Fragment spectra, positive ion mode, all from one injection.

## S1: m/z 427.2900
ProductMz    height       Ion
70.0647      999          C4H8N+
110.0708     715          C5H8N3+
215.1384     660          C10H19N2O3+
217.1177     409          C9H17N2O4+
269.1065     384
422.2119     378
380.1707     266
314.1700     254          C14H24N3O5+
84.0440      235          C4H6NO+
101.0704     200          C4H9N2O+
266.1245     160          C13H18N2O4+•
86.0961      160          C5H12N+
235.1189     144          C13H17NO3+•
296.1599     144          C14H22N3O4+
166.0610     144          C7H8N3O2+
397.1654     127
155.0919     126          C6H11N4O+
380.6720     114
422.8798     113
207.1234     112
104.0523     106
252.0794     103
Annotation?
Likely formula C21H38N4O5 ([M+H]+, ion C21H39N4O5+). Eluted at 155 s.
Chance of each structure for C21H38N4O5 [M+H]+: CC(C)CC(NC(=O)C(N)C(C)C)C(=O)N1CCCC1C(=O)NC(C(=O)O)C(C)C 0.07; CCC(C)C(NC(=O)C(N)C(C)C)C(=O)N1CCCC1C(=O)NC(C(=O)O)C(C)C (in silico) 0.04; something else 0.89

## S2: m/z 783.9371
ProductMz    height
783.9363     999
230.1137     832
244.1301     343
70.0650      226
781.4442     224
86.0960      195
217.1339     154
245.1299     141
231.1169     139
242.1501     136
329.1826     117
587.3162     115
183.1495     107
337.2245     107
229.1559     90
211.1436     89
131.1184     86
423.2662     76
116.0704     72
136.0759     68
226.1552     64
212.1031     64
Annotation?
By mass alone: 136.0759 C8H10NO+, 131.1184 C6H15N2O+, 116.0704 C5H10NO2+, 86.0960 C5H12N+, 70.0650 C4H8N+. No confident formula. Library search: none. Eluted at 305 s.

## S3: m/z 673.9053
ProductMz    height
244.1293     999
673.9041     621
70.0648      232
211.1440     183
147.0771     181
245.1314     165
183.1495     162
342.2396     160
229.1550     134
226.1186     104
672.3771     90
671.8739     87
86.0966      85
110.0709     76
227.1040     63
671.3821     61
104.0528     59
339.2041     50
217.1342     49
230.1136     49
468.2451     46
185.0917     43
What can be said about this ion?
By mass alone: 110.0709 C5H8N3+, 86.0966 C5H12N+, 70.0648 C4H8N+. No confident formula. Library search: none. Eluted at 305 s.

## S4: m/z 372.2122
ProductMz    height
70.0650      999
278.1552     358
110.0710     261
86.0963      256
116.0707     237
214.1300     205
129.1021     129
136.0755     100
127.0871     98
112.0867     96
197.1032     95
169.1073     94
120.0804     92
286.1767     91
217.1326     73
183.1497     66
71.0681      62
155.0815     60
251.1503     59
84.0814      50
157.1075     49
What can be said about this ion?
By mass alone: 169.1073 C7H13N4O+, 155.0815 C7H11N2O2+, 127.0871 C6H11N2O+, 116.0707 C5H10NO2+, 112.0867 C5H10N3+, 110.0710 C5H8N3+, 86.0963 C5H12N+, 70.0650 C4H8N+. No confident formula. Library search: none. Eluted at 242 s.

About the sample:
Acquired on: impact
Time: 24 h
Extract: solid-phase extraction
Run type: medium control
Medium: LB
Project: Burkholderia trimethoprim LB
MassIVE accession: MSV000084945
